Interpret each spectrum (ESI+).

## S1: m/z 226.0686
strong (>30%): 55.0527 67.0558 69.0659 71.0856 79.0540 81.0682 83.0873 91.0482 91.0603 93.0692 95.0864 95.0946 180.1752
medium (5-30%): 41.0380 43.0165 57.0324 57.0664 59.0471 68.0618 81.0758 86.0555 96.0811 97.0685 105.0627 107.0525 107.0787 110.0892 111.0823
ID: Small ions: 96.0811 C6H10N+, 79.0540 C6H7+, 71.0856 C5H11+, 57.0324 C3H5O+, 55.0527 C4H7+, 43.0165 C2H3O+, 41.0380 C3H5+. RT = 103 s

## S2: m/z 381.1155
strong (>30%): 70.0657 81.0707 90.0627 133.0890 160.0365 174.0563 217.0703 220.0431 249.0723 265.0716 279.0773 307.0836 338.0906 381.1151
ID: Tentative composition C17H18N4NaO5+. Another ion of the same compound would help confirm this. (p = 0.73) The spectrum may be mixed. RT = 103 s.
Annotated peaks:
70.0657: C4H8N+
81.0707: C6H9+
160.0365: C7H7NNaO2+
279.0773: C16H11N2O3+
307.0836: C16H11N4O3+ (loss of CH7NaO2)
381.1151: precursor

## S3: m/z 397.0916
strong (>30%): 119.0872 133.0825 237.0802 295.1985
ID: Tentative composition C17H18KN4O5+. Another ion of the same compound would help confirm this. RT = 104 s

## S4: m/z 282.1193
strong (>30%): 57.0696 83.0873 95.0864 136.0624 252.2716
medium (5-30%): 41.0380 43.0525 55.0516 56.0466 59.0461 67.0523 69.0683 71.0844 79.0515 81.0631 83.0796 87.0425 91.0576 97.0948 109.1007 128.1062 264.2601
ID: Neutral losses: C6H10O4 to 136.0624. Small ions: 95.0864 C7H11+, 87.0425 C4H7O2+, 71.0844 C5H11+, 69.0683 C5H9+, 57.0696 C4H9+, 41.0380 C3H5+. RT = 105 s

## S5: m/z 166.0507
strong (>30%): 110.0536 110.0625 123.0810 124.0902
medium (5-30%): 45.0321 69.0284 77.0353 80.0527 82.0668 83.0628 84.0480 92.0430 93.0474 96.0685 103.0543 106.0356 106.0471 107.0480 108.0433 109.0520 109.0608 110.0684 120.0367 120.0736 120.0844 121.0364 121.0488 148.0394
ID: Small ions: 103.0543 C8H7+, 45.0321 C2H5O+. The spectrum may be mixed. RT = 106 s

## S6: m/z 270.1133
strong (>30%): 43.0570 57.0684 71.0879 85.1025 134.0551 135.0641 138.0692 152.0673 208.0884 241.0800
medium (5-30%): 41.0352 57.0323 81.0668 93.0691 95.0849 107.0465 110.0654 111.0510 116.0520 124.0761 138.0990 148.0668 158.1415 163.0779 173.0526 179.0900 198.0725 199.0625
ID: Small ions: 85.1025 C6H13+, 57.0684 C4H9+, 57.0323 C3H5O+. The spectrum may be mixed. RT = 106 s

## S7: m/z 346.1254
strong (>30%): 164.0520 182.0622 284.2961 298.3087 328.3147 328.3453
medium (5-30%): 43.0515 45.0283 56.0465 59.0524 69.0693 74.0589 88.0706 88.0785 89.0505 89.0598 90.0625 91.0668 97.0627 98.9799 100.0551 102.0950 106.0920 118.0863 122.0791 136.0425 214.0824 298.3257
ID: Neutral losses: C5H8O4 to 214.0824. Small ions: 118.0863 C5H12NO2+, 89.0598 C4H9O2+, 74.0589 C3H8NO+, 69.0693 C5H9+. RT = 106 s

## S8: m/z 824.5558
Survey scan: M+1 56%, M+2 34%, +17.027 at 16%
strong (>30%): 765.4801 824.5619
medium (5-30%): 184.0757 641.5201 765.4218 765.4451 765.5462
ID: Likely the lipid PC 36:2 (C44H84NO8P, [M+K]+). Another ion of the same compound would help confirm this. (p = 0.78). RT = 107 s.
Annotated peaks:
184.0757: C12H10NO+
765.4801: C41H75KO8P+ (loss of C3H9N)
824.5619: precursor

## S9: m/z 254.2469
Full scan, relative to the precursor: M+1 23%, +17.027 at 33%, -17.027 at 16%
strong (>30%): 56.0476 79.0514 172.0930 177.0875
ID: Tentative composition C16H32NO+. A better scan would help confirm this. Much of the strong signal is not assigned to this ion. RT = 108 s

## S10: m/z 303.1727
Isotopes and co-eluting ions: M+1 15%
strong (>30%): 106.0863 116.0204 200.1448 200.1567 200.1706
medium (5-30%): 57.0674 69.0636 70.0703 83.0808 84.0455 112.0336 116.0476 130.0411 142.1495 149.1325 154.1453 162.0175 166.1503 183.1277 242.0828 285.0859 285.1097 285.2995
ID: Small ions: 149.1325 C11H17+, 106.0863 C4H12NO2+, 84.0455 C4H6NO+. RT = 110 s

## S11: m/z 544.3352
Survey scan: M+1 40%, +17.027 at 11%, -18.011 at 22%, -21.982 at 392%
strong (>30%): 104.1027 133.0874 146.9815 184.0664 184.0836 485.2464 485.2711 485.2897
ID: Tentative composition C28H51NO7P+. A better scan would help confirm this. RT = 110 s

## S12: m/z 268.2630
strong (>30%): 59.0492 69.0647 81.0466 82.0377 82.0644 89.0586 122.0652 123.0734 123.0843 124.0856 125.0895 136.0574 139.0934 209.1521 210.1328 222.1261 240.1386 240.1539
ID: Tentative composition C17H34NO+. Another ion of the same compound would help confirm this. Much of the strong signal is not assigned to this ion. The spectrum may be mixed. RT = 111 s

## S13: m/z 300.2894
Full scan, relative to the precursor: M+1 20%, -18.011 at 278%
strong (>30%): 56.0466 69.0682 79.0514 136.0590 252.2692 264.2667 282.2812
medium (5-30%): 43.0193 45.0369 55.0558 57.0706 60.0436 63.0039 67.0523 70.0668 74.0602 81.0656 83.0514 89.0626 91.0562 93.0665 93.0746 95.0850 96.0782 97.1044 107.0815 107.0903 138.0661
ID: Ion formula C18H38NO2+; adduct and structure open. Much of the strong signal is not assigned to this ion. RT = 111 s

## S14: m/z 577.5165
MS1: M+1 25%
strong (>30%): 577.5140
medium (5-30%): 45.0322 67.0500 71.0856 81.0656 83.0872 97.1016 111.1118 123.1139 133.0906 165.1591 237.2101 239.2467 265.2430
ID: Tentative composition C37H69O4+. The call may need more than this one scan. RT = 112 s

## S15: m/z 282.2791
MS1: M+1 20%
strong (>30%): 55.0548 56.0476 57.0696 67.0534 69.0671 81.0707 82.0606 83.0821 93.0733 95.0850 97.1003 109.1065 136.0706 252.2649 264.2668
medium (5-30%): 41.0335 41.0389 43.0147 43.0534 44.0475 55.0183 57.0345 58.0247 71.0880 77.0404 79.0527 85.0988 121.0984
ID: Small ions: 97.1003 C7H13+, 81.0707 C6H9+, 57.0696 C4H9+, 57.0345 C3H5O+, 55.0548 C4H7+, 55.0183 C3H3O+, 43.0534 C3H7+, 41.0389 C3H5+. RT = 112 s

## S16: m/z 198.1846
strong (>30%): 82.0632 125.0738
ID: Tentative composition C12H24NO+. Another ion of the same compound would help confirm this. Much of the strong signal is not assigned to this ion. The spectrum may be mixed. RT = 113 s

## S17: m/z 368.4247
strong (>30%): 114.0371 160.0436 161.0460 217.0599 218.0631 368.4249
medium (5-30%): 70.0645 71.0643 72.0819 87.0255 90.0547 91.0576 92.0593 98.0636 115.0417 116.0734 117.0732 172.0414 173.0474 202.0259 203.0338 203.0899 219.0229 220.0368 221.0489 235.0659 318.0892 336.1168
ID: Tentative composition C25H54N+. Much of the strong signal is not assigned to this ion. RT = 113 s

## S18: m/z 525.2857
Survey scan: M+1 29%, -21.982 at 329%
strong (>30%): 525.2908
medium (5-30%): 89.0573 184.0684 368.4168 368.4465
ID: Ion formula C22H46NaO12+; adduct and structure open. Another ion of the same compound would help confirm this. RT = 113 s

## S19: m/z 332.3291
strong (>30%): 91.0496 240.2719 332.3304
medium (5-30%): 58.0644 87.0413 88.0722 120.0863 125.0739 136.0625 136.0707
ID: Ion formula C23H42N+; adduct and structure open. A better scan would help confirm this. RT = 114 s

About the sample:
Species: Homo sapiens
MS platform: ABI Sciex 6600 TripleTOF
Study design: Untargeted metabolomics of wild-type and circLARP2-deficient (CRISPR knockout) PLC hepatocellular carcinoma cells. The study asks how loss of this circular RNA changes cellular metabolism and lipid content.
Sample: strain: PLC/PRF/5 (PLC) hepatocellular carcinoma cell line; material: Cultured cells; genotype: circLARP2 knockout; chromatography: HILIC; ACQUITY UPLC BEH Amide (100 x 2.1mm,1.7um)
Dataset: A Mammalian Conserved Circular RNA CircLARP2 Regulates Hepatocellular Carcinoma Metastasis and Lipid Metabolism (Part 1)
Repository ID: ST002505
